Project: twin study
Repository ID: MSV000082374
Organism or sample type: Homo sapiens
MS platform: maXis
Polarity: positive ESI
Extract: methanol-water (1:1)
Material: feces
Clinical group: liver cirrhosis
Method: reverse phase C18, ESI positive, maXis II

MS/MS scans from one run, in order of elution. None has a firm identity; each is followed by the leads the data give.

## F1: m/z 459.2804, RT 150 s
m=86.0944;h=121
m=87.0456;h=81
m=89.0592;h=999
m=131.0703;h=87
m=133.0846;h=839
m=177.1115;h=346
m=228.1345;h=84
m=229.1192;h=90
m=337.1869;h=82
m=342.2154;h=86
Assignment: Small ions: 131.0703 C6H11O3+, 89.0592 C4H9O2+. Possible markers: 89.0592 (polyethylene glycol unit). Formula: undetermined. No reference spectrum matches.

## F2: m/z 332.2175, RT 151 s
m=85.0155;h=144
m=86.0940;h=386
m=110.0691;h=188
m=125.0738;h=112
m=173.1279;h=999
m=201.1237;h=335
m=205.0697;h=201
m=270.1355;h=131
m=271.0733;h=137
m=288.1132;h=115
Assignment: Tentative composition C15H30N3O5+. (p = 0.57).
Peak formulas, by exact mass: m/z 201.1237 C12H15N3+• | m/z 173.1279 C8H17N2O2+
Ranked candidates for C15H29N3O5 [M+H]+: 0.22 Ser-Leu-Leu, CC(C)CC(NC(=O)C(CC(C)C)NC(=O)C(N)CO)C(=O)O | 0.08 Ser-Ile-Ile, CCC(C)C(NC(=O)C(NC(=O)C(N)CO)C(C)CC)C(=O)O | 0.06 Ser-Ile-Leu, CCC(C)C(NC(=O)C(N)CO)C(=O)NC(CC(C)C)C(=O)O | 0.06 Thr-Val-Leu, CC(C)CC(NC(=O)C(NC(=O)C(N)C(C)O)C(C)C)C(=O)O | 0.04 Ser-Leu-Ile, CCC(C)C(NC(=O)C(CC(C)C)NC(=O)C(N)CO)C(=O)O | 0.54 not listed

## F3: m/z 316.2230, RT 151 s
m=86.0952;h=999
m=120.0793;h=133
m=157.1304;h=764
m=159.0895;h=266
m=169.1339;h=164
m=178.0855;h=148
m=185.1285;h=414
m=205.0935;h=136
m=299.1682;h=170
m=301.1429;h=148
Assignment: Tentative composition C15H30N3O4+. A better scan would help confirm this.

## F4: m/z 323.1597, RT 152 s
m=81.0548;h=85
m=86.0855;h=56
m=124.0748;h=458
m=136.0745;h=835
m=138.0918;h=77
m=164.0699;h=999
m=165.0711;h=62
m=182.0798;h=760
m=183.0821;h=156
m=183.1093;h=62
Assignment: Tentative composition C16H23N2O5+. (p = 0.51).
Peak formulas, by exact mass: m/z 182.0798 C9H12NO3+ | m/z 164.0699 C9H10NO2+ | m/z 136.0745 C8H10NO+ | m/z 124.0748 C7H10NO+

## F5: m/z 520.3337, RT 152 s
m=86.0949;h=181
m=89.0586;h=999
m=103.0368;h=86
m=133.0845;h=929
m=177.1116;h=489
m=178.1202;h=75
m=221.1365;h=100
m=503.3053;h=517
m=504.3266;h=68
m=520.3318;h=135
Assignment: [M+NH4]+ of C22H46O12, probably undecaethylene glycol, OCCOCCOCCOCCOCCOCCOCCOCCOCCOCCOCCO. (p = 0.80).
Peak formulas, by exact mass: m/z 520.3318 C22H50NO12+ (precursor) | m/z 503.3053 C22H47O12+ | m/z 221.1365 C10H21O5+ (*CCOCCOCCOCCOCCO) | m/z 177.1116 C8H17O4+ (*CCOCCOCCOCCO) | m/z 133.0845 C6H13O3+ (*CCOCCOCCO) | m/z 89.0586 C4H9O2+ (*CCOCCO)
Ranked candidates for C22H46O12 [M+NH4]+: 0.80 undecaethylene glycol, OCCOCCOCCOCCOCCOCCOCCOCCOCCOCCOCCO | 0.20 not listed

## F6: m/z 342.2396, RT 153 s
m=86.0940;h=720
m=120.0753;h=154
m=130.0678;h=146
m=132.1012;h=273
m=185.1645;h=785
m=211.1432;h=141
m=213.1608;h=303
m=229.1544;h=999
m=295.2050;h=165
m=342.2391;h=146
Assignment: Likely formula C17H31N3O4 ([M+H]+, ion C17H32N3O4+). (p = 0.81).
Peak formulas, by exact mass: m/z 342.2391 C17H32N3O4+ (precursor) | m/z 229.1544 C11H21N2O3+ | m/z 211.1432 C11H19N2O2+ | m/z 185.1645 C10H21N2O+ | m/z 132.1012 C6H14NO2+ | m/z 120.0753 C3H10N3O2+

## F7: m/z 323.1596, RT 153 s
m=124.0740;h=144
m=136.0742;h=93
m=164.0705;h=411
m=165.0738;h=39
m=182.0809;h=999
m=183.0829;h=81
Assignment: Tentative composition C16H23N2O5+. (p = 0.51).
Peak formulas, by exact mass: m/z 182.0809 C9H12NO3+ | m/z 164.0705 C9H10NO2+ | m/z 136.0742 C8H10NO+ | m/z 124.0740 C7H10NO+

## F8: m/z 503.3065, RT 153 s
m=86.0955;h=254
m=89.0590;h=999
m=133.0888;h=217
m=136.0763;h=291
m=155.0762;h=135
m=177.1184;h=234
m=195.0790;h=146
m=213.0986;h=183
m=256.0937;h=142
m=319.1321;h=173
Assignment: Small ions: 89.0590 C4H9O2+, 86.0955 C5H12N+. Possible markers: 89.0590 (polyethylene glycol unit), 86.0955 (leucine or isoleucine immonium). Formula: undetermined. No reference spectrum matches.

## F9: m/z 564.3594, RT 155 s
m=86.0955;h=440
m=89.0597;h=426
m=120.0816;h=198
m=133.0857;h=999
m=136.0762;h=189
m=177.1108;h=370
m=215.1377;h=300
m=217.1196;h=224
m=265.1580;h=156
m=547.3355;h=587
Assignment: Tentative composition C24H54NO13+. (p = 0.80).
Peak formulas, by exact mass: m/z 265.1580 C19H21O+ | m/z 217.1196 C14H17O2+ | m/z 177.1108 C8H17O4+ | m/z 133.0857 C6H13O3+ | m/z 89.0597 C4H9O2+

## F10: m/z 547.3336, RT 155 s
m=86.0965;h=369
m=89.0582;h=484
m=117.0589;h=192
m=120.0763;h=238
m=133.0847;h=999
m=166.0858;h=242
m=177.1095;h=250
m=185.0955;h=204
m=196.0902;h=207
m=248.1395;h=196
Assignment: Small ions: 89.0582 C4H9O2+, 86.0965 C5H12N+. Possible markers: 89.0582 (polyethylene glycol unit), 86.0965 (leucine or isoleucine immonium). Formula: undetermined. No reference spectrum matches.

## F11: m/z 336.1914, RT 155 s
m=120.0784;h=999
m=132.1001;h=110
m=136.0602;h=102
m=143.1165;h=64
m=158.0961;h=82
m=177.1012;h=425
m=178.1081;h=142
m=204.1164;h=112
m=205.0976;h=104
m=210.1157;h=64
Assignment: Likely formula C17H25N3O4 ([M+H]+, ion C17H26N3O4+).

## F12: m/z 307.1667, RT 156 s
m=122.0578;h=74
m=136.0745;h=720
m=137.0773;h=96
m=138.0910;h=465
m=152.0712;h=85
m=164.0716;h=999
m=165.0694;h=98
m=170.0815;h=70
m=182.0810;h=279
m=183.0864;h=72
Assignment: Tentative composition C16H23N2O4+. A better scan would help confirm this. (p = 0.77).
Peak formulas, by exact mass: m/z 182.0810 C9H12NO3+ | m/z 165.0694 C13H9+ | m/z 138.0910 C8H12NO+ | m/z 136.0745 C8H10NO+

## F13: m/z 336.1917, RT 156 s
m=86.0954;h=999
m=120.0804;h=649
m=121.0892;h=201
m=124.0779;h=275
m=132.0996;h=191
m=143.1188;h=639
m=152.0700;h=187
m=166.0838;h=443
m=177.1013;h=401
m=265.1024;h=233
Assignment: Tentative composition C17H26N3O4+.

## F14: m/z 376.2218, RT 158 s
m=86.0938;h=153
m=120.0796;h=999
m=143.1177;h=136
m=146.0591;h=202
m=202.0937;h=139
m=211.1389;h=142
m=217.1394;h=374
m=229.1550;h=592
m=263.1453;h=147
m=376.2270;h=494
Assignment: Tentative composition C20H30N3O4+. (p = 0.53).
Peak formulas, by exact mass: m/z 229.1550 C14H19N3+• | m/z 146.0591 C9H8NO+ | m/z 143.1177 C7H15N2O+ | m/z 120.0796 C8H10N+

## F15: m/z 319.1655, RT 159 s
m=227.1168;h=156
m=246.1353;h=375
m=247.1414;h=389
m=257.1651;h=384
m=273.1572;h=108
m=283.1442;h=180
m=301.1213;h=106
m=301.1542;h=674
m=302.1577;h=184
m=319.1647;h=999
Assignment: Likely formula C17H22N2O4 ([M+H]+, ion C17H23N2O4+). (p = 0.86).
Peak formulas, by exact mass: m/z 319.1647 C17H23N2O4+ (precursor) | m/z 301.1542 C17H21N2O3+ | m/z 273.1572 C16H21N2O2+ | m/z 247.1414 C14H19N2O2+ | m/z 246.1353 C14H18N2O2+• | m/z 227.1168 C14H15N2O+
Ranked candidates for C17H22N2O4 [M+H]+: 0.32 CCc1c(Cc2[nH]c(C(=O)O)c(C)c2CC)[nH]c(C(=O)O)c1C | 0.68 not listed

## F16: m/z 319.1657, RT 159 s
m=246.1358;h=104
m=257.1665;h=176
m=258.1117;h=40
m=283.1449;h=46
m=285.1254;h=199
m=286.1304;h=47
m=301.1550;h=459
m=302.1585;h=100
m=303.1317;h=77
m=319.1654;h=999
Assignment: Tentative composition C17H23N2O4+. A better scan would help confirm this.

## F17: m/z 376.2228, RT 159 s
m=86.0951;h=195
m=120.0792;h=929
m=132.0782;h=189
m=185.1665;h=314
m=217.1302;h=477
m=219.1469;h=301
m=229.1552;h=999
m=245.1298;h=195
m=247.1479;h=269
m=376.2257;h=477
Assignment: Tentative composition C20H30N3O4+. (p = 0.68).
Peak formulas, by exact mass: m/z 247.1479 C19H19+ | m/z 245.1298 C19H17+ | m/z 229.1552 C14H19N3+• | m/z 219.1469 C13H19N2O+ | m/z 120.0792 C8H10N+ | m/z 86.0951 C5H12N+
Ranked candidates for C20H29N3O4 [M+H]+: 0.21 Phe-Pro-Ile, CCC(C)C(NC(=O)C1CCCN1C(=O)C(N)Cc1ccccc1)C(=O)O | 0.09 CC(C)C(NC(=O)C1CCN(C(=O)C(N)Cc2ccccc2)CC1)C(=O)O | 0.03 Pro-Phe-Ile, CCC(C)C(NC(=O)C(Cc1ccccc1)NC(=O)C1CCCN1)C(=O)O | 0.03 COC(=O)C(NC(=O)C1CCCN1C(=O)C(N)Cc1ccccc1)C(C)C (in silico) | 0.64 not listed

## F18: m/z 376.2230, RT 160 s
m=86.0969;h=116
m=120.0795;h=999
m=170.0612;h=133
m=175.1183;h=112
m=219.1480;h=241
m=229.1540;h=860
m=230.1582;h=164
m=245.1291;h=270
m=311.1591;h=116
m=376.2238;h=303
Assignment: Likely formula C20H29N3O4 ([M+H]+, ion C20H30N3O4+). (p = 0.76).
Peak formulas, by exact mass: m/z 376.2238 C20H30N3O4+ (precursor) | m/z 311.1591 C18H21N3O2+• | m/z 229.1540 C11H21N2O3+ | m/z 219.1480 C13H19N2O+ | m/z 120.0795 C8H10N+ | m/z 86.0969 C5H12N+
Ranked candidates for C20H29N3O4 [M+H]+: 0.39 Phe-Pro-Ile, CCC(C)C(NC(=O)C1CCCN1C(=O)C(N)Cc1ccccc1)C(=O)O | 0.61 not listed

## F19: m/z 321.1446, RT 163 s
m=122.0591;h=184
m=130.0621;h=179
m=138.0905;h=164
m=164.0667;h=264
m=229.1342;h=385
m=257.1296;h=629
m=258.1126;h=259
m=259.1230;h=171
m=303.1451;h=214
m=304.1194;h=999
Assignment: Tentative composition C16H21N2O5+. A better scan would help confirm this.

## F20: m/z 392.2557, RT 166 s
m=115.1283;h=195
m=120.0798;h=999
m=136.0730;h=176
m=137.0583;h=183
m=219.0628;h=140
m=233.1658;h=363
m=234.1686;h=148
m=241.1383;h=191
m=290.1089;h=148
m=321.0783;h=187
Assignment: Tentative composition C21H34N3O4+. A better scan would help confirm this.

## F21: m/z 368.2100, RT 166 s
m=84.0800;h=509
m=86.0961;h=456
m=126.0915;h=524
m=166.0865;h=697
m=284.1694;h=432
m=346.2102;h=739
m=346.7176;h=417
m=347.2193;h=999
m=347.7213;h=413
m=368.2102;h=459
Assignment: Small ions: 126.0915 C7H12NO+, 86.0961 C5H12N+, 84.0800 C5H10N+. Possible markers: 86.0961 (leucine or isoleucine immonium), 84.0800 (lysine or pipecolate immonium). Formula: undetermined. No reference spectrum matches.

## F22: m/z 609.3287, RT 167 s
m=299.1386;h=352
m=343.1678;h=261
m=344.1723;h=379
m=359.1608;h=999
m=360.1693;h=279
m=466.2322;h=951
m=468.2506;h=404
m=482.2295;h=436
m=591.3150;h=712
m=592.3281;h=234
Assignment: Likely formula C33H44N4O7 ([M+H]+, ion C33H45N4O7+). A better scan would help confirm this. (p = 0.86).
Peak formulas, by exact mass: m/z 591.3150 C33H43N4O6+ | m/z 482.2295 C31H32NO4+ | m/z 468.2506 C31H34NO3+ | m/z 360.1693 C22H22N3O2+ | m/z 359.1608 C24H23O3+ | m/z 344.1723 C22H22N3O+ | m/z 343.1678 C24H23O2+ | m/z 299.1386 C17H19N2O3+

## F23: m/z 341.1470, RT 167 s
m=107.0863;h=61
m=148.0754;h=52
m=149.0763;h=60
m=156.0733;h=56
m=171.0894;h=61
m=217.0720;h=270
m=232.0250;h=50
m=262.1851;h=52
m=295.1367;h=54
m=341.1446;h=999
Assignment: Tentative composition C17H22N2NaO4+. Another ion of the same compound would help confirm this.

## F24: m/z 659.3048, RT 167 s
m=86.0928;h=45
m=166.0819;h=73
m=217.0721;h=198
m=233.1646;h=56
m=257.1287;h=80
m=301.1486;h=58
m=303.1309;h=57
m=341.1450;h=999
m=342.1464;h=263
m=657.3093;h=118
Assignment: Likely formula C17H22N2O4 ([2M+Na]+, ion C34H44N4NaO8+). Another ion of the same compound would help confirm this. (p = 0.89).
Peak formulas, by exact mass: m/z 233.1646 C14H21N2O+ | m/z 217.0721 C13H10N2Na+

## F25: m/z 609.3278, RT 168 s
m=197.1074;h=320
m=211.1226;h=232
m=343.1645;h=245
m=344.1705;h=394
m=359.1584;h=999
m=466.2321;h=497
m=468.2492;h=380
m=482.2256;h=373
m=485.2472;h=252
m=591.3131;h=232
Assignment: Tentative composition C33H45N4O7+. Likely class: Tetrapyrroles and derivatives. (p = 0.53).
Peak formulas, by exact mass: m/z 591.3131 C33H43N4O6+ | m/z 485.2472 C28H37O7+ | m/z 482.2256 C26H32N3O6+ | m/z 359.1584 C19H23N2O5+ | m/z 344.1705 C19H24N2O4+• | m/z 343.1645 C19H23N2O4+ | m/z 211.1226 C14H15N2+

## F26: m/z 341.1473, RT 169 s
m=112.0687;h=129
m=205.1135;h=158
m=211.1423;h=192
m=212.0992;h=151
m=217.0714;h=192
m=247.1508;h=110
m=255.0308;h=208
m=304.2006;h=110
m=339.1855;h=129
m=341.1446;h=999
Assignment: Ion formula C17H22N2NaO4+; adduct and structure open. Another ion of the same compound would help confirm this.

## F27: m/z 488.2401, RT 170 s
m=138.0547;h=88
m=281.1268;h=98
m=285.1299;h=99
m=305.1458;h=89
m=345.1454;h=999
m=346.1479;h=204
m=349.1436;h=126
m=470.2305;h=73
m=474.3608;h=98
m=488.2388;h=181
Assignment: Tentative composition C25H34N3O7+. A better scan would help confirm this. (p = 0.87).
Peak formulas, by exact mass: m/z 488.2388 C25H34N3O7+ (precursor) | m/z 345.1454 C23H21O3+ | m/z 281.1268 C17H17N2O2+ | m/z 138.0547 C7H8NO2+

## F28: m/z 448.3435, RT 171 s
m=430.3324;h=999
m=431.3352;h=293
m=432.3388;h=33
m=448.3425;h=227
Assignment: Ion formula C27H46NO4+; adduct and structure open. A better scan would help confirm this.

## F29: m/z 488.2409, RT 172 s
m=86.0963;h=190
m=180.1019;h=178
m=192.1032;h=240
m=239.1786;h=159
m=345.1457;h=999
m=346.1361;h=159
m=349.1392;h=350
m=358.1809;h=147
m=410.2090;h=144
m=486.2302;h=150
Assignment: Tentative composition C25H34N3O7+. A better scan would help confirm this. (p = 0.80).
Peak formulas, by exact mass: m/z 346.1361 C17H20N3O5+ | m/z 345.1457 C23H21O3+ | m/z 239.1786 C18H23+ | m/z 180.1019 C10H14NO2+ | m/z 86.0963 C5H12N+

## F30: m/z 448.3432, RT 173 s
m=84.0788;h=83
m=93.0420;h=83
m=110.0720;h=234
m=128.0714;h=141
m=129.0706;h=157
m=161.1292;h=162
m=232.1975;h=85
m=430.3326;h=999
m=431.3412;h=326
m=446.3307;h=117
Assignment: Ion formula C27H46NO4+; adduct and structure open. A better scan would help confirm this.

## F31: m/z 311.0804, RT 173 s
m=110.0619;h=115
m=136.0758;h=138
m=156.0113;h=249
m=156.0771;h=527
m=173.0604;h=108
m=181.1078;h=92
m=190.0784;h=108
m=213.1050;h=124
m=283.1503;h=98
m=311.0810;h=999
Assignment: [M+H]+ of C12H14N4O4S; best candidate, uncertain: Sulfadimethoxine, COc1cc(NS(=O)(=O)c2ccc(N)cc2)nc(OC)n1. (p = 0.56).
Peak formulas, by exact mass: m/z 311.0810 C12H15N4O4S+ (precursor) | m/z 181.1078 C8H13N4O+ | m/z 156.0113 C6H6NO2S+ | m/z 136.0758 C8H10NO+
Ranked candidates for C12H14N4O4S [M+H]+: 0.56 Sulfadimethoxine, COc1cc(NS(=O)(=O)c2ccc(N)cc2)nc(OC)n1 | 0.21 Sulfadoxine, COc1ncnc(NS(=O)(=O)c2ccc(N)cc2)c1OC | 0.07 sulphamoprine, COc1cc(OC)nc(NS(=O)(=O)c2ccc(N)cc2)n1 | 0.16 not listed

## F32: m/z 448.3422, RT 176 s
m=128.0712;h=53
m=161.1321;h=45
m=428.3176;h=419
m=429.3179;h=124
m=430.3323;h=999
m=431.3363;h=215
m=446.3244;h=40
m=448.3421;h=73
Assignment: Ion formula C27H46NO4+; adduct and structure open. A better scan would help confirm this.

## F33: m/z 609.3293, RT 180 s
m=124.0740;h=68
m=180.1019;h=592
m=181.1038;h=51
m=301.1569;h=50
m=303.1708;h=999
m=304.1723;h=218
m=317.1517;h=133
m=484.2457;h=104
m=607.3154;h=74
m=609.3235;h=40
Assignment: Likely formula C33H44N4O7 ([M+H]+, ion C33H45N4O7+). (p = 0.83).
Peak formulas, by exact mass: m/z 609.3235 C33H45N4O7+ (precursor) | m/z 484.2457 C31H34NO4+ | m/z 317.1517 C22H21O2+ | m/z 301.1569 C22H21O+ | m/z 180.1019 C10H14NO2+ | m/z 124.0740 C7H10NO+
Ranked candidates for C33H44N4O7 [M+H]+: 0.30 CCC1=C(C)C(Cc2[nH]c(Cc3[nH]c(CC4NC(=O)C(C)=C4CCO)c(C)c3CCC(=O)O)c(CCC(=O)O)c2C)NC1=O | 0.04 CC=C1C(=O)NC(Cc2[nH]c(Cc3[nH]c(=CC4NC(=O)C(C)C4CC)c(=CO)c3CCC(=O)O)c(CCC(=O)O)c2C)C1C | 0.04 CCC1C(=O)NC(Cc2[nH]c(Cc3[nH]c(C=C4NC(=O)C(C)C4CC)c(C)c3CCC(=O)O)c(CCC(=O)O)c2C)C1=CO | 0.62 not listed

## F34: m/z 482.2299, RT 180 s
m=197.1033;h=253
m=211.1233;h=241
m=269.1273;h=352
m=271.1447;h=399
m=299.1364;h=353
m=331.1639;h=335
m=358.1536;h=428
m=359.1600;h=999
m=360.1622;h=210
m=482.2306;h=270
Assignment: Likely formula C26H31N3O6 ([M+H]+, ion C26H32N3O6+). A better scan would help confirm this. (p = 0.72).
Peak formulas, by exact mass: m/z 482.2306 C26H32N3O6+ (precursor) | m/z 358.1536 C24H22O3+• | m/z 331.1639 C18H23N2O4+ | m/z 299.1364 C17H19N2O3+ | m/z 271.1447 C21H19+ | m/z 269.1273 C16H17N2O2+ | m/z 197.1033 C10H15NO3+•
